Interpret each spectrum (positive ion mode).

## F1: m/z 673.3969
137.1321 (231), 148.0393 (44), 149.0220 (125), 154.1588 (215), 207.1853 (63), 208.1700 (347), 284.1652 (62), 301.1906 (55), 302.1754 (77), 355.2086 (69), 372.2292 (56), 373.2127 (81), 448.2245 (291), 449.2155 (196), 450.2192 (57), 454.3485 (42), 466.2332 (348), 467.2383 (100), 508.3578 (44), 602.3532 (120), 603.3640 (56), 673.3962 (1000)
Ion formula probably C39H53N4O6+. Confidence 0.59. Observed at 5.6 min.
Annotated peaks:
m/z 137.1321 C10H17+
m/z 148.0393 C8H6NO2+
m/z 154.1588 C10H20N+
m/z 207.1853 C13H23N2+
m/z 208.1700 C13H22NO+
m/z 284.1652 C18H22NO2+
m/z 301.1906 C18H25N2O2+
m/z 302.1754 C18H24NO3+
m/z 355.2086 C17H29N3O5+•
m/z 373.2127 C21H29N2O4+
m/z 448.2245 C28H32O5+•
m/z 466.2332 C26H32N3O5+
m/z 508.3578 C36H46NO+
m/z 603.3640 C36H49N3O5+•
m/z 673.3962 precursor

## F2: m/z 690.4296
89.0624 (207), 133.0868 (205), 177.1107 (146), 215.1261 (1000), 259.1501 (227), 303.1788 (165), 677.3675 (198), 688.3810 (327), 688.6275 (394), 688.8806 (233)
Ion formula C31H64NO15+; adduct and structure open. This scan alone may not settle the call. Observed at 4.6 min.

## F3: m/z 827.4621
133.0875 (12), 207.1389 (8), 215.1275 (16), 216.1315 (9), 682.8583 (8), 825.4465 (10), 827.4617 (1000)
Ion formula probably C37H72NaO18+. Another ion of the same compound would help confirm this. Observed at 4.7 min.

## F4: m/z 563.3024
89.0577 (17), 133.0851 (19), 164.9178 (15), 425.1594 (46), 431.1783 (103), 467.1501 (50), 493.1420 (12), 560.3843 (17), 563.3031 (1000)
Ion formula probably C25H48NaO12+. Another ion of the same compound would help confirm this. Observed at 4.4 min.

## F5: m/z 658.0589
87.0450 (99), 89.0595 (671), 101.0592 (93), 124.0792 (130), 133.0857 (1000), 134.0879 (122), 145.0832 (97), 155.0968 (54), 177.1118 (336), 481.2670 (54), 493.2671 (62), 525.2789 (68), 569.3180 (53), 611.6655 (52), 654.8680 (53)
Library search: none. No confident formula. By mass alone: 133.0857 C6H13O3+, 89.0595 C4H9O2+. Commonly read as 133.0857 (polyethylene glycol unit), 89.0595 (polyethylene glycol unit), though other structures fit. Observed at 4.4 min.

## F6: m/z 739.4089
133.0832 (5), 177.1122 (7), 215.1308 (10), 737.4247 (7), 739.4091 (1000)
Ion formula C33H64NaO16+; adduct and structure open. Another ion of the same compound would help confirm this. Observed at 4.6 min.

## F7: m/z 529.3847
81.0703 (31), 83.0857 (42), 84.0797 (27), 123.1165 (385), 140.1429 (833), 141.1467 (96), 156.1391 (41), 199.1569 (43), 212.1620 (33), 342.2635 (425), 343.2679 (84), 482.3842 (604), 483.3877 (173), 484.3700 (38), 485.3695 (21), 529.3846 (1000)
Ion formula probably C28H53N2O7+. Confidence 0.58. Observed at 5.3 min.
Annotated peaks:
m/z 83.0857 C6H11+
m/z 123.1165 C9H15+
m/z 140.1429 C9H18N+
m/z 156.1391 C9H18NO+
m/z 342.2635 C19H36NO4+
m/z 529.3846 precursor

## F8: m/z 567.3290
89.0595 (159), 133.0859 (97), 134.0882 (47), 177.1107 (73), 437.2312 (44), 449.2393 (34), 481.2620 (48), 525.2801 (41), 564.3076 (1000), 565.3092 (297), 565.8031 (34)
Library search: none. No confident formula. By mass alone: 133.0859 C6H13O3+, 89.0595 C4H9O2+. Commonly read as 89.0595 (polyethylene glycol unit), though other structures fit. Observed at 4.4 min.

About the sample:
Source given for the study: Marine Sediment
Acquired on: impact
Material: marine reef sediment
Extract: 50% methanol
Method: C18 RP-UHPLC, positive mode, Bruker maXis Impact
Title: SEED Sediment Samples Dec 2018
MassIVE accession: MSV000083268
